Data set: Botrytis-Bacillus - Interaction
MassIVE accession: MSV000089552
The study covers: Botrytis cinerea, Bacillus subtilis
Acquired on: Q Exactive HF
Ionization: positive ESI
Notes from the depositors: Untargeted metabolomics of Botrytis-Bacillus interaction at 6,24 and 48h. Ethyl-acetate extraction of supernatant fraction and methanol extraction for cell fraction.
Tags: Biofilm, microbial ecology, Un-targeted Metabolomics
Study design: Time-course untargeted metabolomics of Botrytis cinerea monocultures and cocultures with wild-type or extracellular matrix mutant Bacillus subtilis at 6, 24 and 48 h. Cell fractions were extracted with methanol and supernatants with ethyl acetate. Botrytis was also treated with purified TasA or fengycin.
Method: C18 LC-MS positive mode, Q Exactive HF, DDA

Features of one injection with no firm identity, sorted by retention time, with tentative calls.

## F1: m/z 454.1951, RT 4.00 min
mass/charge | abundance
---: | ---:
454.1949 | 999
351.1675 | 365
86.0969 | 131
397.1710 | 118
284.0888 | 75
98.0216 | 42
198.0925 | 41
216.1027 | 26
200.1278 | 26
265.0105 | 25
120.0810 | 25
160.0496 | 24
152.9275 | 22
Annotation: Fragments with one fitting formula: 120.0810 C8H10N+, 86.0969 C5H12N+.

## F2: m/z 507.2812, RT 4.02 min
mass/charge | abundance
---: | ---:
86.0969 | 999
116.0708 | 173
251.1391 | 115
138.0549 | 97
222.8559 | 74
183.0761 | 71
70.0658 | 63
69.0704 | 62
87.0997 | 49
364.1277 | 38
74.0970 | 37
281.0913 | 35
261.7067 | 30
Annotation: Formula candidates: C25H39N4O7+ (68% of fragment height). Fragments with one fitting formula: 138.0549 C7H8NO2+, 116.0708 C5H10NO2+, 86.0969 C5H12N+, 69.0704 C5H9+.

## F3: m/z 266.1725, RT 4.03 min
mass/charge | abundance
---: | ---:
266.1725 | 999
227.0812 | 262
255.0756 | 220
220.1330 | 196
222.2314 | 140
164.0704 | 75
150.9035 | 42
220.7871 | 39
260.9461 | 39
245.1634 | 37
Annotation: Composition C13H25NNaO3+; not identified further. Another ion of the same compound would help confirm this.

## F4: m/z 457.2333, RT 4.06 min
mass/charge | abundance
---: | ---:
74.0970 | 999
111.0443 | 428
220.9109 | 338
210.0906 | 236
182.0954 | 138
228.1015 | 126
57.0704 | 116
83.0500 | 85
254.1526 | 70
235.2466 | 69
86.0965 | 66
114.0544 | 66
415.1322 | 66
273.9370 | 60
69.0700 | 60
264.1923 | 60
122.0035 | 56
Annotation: Fragments with one fitting formula: 111.0443 C6H7O2+, 86.0965 C5H12N+, 74.0970 C4H12N+, 69.0700 C5H9+, 57.0704 C4H9+.

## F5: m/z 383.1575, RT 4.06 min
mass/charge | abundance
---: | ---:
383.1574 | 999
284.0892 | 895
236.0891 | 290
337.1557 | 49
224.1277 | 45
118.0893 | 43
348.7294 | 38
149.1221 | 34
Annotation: Tentative composition C19H24N2NaO5+.
Peaks: 224.1277 = C12H18NO3+ | 236.0891 = C10H15NNaO4+ | 284.0892 = C14H15NNaO4+ | 383.1574 = precursor

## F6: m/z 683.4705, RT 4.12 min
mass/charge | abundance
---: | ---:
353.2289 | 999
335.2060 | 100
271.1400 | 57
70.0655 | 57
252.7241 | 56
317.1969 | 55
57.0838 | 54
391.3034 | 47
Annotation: Tentative composition C36H68NaO10+.

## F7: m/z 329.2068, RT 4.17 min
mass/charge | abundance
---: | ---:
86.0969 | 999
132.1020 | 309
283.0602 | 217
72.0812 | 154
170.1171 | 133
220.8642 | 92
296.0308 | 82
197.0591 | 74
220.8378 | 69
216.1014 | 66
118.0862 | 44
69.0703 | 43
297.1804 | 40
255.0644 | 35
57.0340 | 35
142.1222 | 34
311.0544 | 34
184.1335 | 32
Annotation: Likely formula C16H28N2O5 ([M+H]+, ion C16H29N2O5+). Class: Carboxylic acids and derivatives. A better scan would help confirm this.
Peaks: 69.0703 = C5H9+ | 72.0812 = C4H10N+ | 86.0969 = C5H12N+ | 118.0862 = C5H12NO2+ | 132.1020 = C6H14NO2+ | 170.1171 = C9H16NO2+ | 216.1014 = C13H14NO2+

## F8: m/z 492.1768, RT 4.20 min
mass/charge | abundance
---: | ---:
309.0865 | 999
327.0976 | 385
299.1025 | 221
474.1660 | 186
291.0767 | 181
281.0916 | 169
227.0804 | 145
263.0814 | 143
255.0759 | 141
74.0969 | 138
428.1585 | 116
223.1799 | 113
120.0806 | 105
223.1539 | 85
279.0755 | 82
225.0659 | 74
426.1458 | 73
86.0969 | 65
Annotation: Likely formula C26H25N3O7 ([M+H]+, ion C26H26N3O7+). Class: Carboxylic acids and derivatives.
Peaks: 74.0969 = C4H12N+ | 86.0969 = C5H12N+ | 120.0806 = C8H10N+ | 225.0659 = C13H9N2O2+ | 255.0759 = C14H11N2O3+ | 263.0814 = C16H11N2O2+ | 281.0916 = C16H13N2O3+ | 291.0767 = C17H11N2O3+ | 299.1025 = C16H15N2O4+ | 327.0976 = C17H15N2O5+ | 426.1458 = C25H20N3O4+ | 428.1585 = C22H24N2O7+• | 474.1660 = C26H24N3O6+

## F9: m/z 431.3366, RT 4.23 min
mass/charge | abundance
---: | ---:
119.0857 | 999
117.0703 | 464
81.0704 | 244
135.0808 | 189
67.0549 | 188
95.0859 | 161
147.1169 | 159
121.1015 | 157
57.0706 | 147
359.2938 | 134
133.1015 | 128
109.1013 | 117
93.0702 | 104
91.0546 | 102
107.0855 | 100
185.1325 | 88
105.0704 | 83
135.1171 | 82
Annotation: Likely formula C24H46O6 ([M+H]+, ion C24H47O6+).
Peaks: 57.0706 = C4H9+ | 67.0549 = C5H7+ | 81.0704 = C6H9+ | 91.0546 = C7H7+ | 93.0702 = C7H9+ | 95.0859 = C7H11+ | 105.0704 = C8H9+ | 107.0855 = C8H11+ | 109.1013 = C8H13+ | 117.0703 = C9H9+ | 119.0857 = C9H11+ | 121.1015 = C9H13+ | 133.1015 = C10H13+ | 135.0808 = C9H11O+ | 135.1171 = C10H15+ | 147.1169 = C11H15+ | 185.1325 = C14H17+

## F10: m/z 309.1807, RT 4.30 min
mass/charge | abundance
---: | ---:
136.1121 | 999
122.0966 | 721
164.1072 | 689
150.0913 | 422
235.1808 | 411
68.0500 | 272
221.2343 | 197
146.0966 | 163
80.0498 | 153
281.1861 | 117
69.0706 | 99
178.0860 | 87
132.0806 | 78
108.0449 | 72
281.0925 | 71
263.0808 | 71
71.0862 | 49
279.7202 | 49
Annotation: Likely formula C16H24N2O4 ([M+H]+, ion C16H25N2O4+).
Peaks: 68.0500 = C4H6N+ | 69.0706 = C5H9+ | 71.0862 = C5H11+ | 80.0498 = C5H6N+ | 108.0449 = C6H6NO+ | 122.0966 = C8H12N+ | 132.0806 = C9H10N+ | 136.1121 = C9H14N+ | 146.0966 = C10H12N+ | 150.0913 = C9H12NO+ | 164.1072 = C10H14NO+ | 178.0860 = C10H12NO2+ | 235.1808 = C14H23N2O+ | 281.1861 = C15H25N2O3+

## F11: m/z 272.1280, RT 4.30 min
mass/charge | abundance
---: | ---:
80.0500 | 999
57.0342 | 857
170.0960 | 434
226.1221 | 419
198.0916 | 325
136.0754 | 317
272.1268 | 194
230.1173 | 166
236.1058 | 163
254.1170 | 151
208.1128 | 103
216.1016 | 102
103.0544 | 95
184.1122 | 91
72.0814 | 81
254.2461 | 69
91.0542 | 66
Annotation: Likely formula C16H17NO3 ([M+H]+, ion C16H18NO3+).
Structure candidates for C16H17NO3 [M+H]+, most likely first: CCC(=O)c1ccn(CC(C(=O)O)c2ccccc2)c1 (in silico) 0.15 | not listed 0.85
Peaks: 57.0342 = C3H5O+ | 72.0814 = C4H10N+ | 80.0500 = C5H6N+ | 91.0542 = C7H7+ | 103.0544 = C8H7+ | 136.0754 = C8H10NO+ | 170.0960 = C12H12N+ | 184.1122 = C13H14N+ | 198.0916 = C13H12NO+ | 208.1128 = C15H14N+ | 216.1016 = C13H14NO2+ | 226.1221 = C15H16NO+ | 230.1173 = C14H16NO2+ | 272.1268 = precursor

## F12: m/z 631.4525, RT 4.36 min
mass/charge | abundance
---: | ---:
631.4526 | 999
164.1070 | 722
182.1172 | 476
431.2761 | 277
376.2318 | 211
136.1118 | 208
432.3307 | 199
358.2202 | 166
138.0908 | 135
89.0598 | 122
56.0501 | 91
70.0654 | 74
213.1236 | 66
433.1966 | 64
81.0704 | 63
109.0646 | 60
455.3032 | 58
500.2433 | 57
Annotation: Fragments with one fitting formula: 164.1070 C10H14NO+, 136.1118 C9H14N+, 109.0646 C7H9O+, 89.0598 C4H9O2+, 81.0704 C6H9+, 70.0654 C4H8N+.

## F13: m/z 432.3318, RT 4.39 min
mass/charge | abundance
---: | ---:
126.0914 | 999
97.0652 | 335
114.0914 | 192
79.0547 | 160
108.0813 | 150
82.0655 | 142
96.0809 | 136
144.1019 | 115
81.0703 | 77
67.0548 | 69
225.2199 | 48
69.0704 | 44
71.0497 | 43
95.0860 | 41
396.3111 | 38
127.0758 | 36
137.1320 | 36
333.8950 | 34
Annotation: Tentative composition C23H46NO6+.
Peaks: 67.0548 = C5H7+ | 69.0704 = C5H9+ | 71.0497 = C4H7O+ | 79.0547 = C6H7+ | 81.0703 = C6H9+ | 95.0860 = C7H11+ | 97.0652 = C6H9O+

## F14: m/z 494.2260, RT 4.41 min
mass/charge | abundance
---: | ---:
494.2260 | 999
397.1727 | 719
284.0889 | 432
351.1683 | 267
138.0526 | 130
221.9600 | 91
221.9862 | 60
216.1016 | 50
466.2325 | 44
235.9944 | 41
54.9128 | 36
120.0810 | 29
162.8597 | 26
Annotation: Likely formula C25H33N3O6 ([M+Na]+, ion C25H33N3NaO6+).
Peaks: 120.0810 = C8H10N+ | 138.0526 = C5H9NNaO2+ | 216.1016 = C13H14NO2+ | 351.1683 = C19H24N2NaO3+ | 466.2325 = C24H33N3NaO5+ | 494.2260 = precursor

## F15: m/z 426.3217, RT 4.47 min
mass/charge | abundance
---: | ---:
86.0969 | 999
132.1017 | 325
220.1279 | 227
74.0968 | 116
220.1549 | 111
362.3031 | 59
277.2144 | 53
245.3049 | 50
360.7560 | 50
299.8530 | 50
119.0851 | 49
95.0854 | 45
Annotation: Likely formula C24H43NO5 ([M+H]+, ion C24H44NO5+). Class: Carboxylic acids and derivatives.
Peaks: 74.0968 = C4H12N+ | 86.0969 = C5H12N+ | 95.0854 = C7H11+ | 119.0851 = C9H11+ | 132.1017 = C6H14NO2+ | 220.1549 = C10H22NO4+

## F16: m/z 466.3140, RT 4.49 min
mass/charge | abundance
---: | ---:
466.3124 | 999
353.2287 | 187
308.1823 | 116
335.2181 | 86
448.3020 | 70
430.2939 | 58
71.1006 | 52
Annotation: Likely formula C24H45NO6 ([M+Na]+, ion C24H45NNaO6+).

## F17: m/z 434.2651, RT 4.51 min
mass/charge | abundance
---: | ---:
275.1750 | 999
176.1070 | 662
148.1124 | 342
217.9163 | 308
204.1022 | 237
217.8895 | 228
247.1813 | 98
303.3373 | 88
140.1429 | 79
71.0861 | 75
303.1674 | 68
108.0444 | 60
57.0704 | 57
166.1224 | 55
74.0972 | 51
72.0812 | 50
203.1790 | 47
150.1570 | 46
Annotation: Fragments with one fitting formula: 148.1124 C10H14N+, 108.0444 C6H6NO+, 72.0812 C4H10N+, 71.0861 C5H11+, 57.0704 C4H9+.

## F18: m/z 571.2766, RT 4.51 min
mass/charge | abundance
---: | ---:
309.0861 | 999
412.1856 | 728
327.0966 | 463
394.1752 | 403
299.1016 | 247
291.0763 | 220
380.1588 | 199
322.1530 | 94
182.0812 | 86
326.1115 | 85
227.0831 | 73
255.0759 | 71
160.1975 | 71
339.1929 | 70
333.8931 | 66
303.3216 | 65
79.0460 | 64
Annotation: Formula candidates: C25H45N2NaO9P+ (86% of fragment height).

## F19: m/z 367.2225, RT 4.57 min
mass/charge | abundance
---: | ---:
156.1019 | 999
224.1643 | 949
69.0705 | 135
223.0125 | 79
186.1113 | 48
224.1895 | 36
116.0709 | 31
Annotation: Likely formula C19H30N2O5 ([M+H]+, ion C19H31N2O5+). Class: Carboxylic acids and derivatives.
Peaks: 69.0705 = C5H9+ | 156.1019 = C8H14NO2+ | 224.1643 = C13H22NO2+

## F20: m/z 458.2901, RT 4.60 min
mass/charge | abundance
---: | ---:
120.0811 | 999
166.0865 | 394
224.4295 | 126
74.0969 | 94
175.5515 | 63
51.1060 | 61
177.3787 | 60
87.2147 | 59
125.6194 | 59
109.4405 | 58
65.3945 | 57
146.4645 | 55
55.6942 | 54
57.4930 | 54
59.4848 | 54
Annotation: Composition C27H40NO5+; not identified further. Class: Carboxylic acids and derivatives.
Peaks: 74.0969 = C4H12N+ | 120.0811 = C8H10N+ | 166.0865 = C9H12NO2+

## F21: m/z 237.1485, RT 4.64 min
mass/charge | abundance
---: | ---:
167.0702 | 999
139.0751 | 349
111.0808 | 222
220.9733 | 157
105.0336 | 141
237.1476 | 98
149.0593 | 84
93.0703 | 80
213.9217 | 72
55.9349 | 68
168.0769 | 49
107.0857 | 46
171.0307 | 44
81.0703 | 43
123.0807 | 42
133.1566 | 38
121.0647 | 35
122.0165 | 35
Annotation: Likely formula C14H20O3 ([M+H]+, ion C14H21O3+).
Peaks: 81.0703 = C6H9+ | 93.0703 = C7H9+ | 105.0336 = C7H5O+ | 107.0857 = C8H11+ | 111.0808 = C7H11O+ | 123.0807 = C8H11O+ | 139.0751 = C8H11O2+ | 149.0593 = C9H9O2+ | 167.0702 = C9H11O3+ | 237.1476 = precursor

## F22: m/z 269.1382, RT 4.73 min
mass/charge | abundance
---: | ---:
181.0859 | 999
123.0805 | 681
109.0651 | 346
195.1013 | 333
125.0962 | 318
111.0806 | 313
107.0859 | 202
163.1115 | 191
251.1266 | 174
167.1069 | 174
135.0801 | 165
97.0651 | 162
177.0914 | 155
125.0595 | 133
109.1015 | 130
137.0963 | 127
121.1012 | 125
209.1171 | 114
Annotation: Likely formula C14H20O5 ([M+H]+, ion C14H21O5+).
Peaks: 97.0651 = C6H9O+ | 107.0859 = C8H11+ | 109.0651 = C7H9O+ | 109.1015 = C8H13+ | 111.0806 = C7H11O+ | 121.1012 = C9H13+ | 123.0805 = C8H11O+ | 125.0595 = C7H9O2+ | 125.0962 = C8H13O+ | 135.0801 = C9H11O+ | 137.0963 = C9H13O+ | 163.1115 = C11H15O+ | 167.1069 = C10H15O2+ | 177.0914 = C11H13O2+ | 181.0859 = C10H13O3+ | 195.1013 = C11H15O3+ | 209.1171 = C12H17O3+

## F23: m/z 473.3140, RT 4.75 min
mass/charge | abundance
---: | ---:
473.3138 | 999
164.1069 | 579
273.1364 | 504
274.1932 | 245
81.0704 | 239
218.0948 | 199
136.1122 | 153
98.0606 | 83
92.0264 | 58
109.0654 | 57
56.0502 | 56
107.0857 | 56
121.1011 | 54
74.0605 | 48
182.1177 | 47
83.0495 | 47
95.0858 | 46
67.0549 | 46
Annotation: Fragments with one fitting formula: 164.1069 C10H14NO+, 136.1122 C9H14N+, 121.1011 C9H13+, 109.0654 C7H9O+, 107.0857 C8H11+, 98.0606 C5H8NO+, 95.0858 C7H11+, 83.0495 C5H7O+, 81.0704 C6H9+, 74.0605 C3H8NO+.

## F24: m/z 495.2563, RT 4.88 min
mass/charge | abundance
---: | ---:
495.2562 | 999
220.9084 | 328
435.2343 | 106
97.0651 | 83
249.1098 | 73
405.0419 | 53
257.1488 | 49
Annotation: Tentative composition C24H40NaO9+.

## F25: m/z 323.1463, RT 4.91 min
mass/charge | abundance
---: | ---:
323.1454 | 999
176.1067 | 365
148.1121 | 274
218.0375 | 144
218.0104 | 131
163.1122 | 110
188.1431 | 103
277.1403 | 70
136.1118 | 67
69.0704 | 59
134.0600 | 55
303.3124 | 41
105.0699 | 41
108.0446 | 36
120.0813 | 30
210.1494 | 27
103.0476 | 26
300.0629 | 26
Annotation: Precursor loses CH2O2 to 277.1403. Fragments with one fitting formula: 163.1122 C11H15O+, 148.1121 C10H14N+, 134.0600 C8H8NO+, 120.0813 C8H10N+, 108.0446 C6H6NO+, 105.0699 C8H9+, 69.0704 C5H9+.
